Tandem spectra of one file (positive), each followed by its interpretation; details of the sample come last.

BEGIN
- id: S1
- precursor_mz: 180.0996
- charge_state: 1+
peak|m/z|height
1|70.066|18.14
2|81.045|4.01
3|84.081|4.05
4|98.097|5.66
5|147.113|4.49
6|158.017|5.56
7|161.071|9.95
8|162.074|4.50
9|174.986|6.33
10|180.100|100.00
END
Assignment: Ion formula C8H15NNaO2+; adduct and structure open. Another ion of the same compound would help confirm this. RT = 0.3 min

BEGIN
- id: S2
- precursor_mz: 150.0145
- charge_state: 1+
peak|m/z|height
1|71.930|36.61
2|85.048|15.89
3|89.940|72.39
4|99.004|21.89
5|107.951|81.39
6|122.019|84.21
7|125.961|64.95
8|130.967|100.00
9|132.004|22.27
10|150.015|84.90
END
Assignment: Likely inorganic or metal-containing ion. RT = 2.0 min

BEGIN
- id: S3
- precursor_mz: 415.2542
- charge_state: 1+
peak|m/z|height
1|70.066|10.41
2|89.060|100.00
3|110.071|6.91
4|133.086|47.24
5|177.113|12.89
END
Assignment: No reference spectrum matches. No confident formula. Low-mass fragments fit 133.086 C6H13O3+, 110.071 C5H8N3+, 89.060 C4H9O2+, 70.066 C4H8N+. Often a marker: 133.086 (polyethylene glycol unit), 89.060 (polyethylene glycol unit); isomers are possible. RT = 2.7 min

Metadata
Sample origin: Pseudomonas psychrophila
Acquired on: Q Exactive
Preparation in this study: Bacterial SPE extracts; C18 reversed-phase UHPLC, Thermo Q Exactive, positive polarity LC-MS/MS.
Sample: method: C18 RP, positive, Q Exactive
Title: Pseudomonas psychrophila strain JB418 W and M
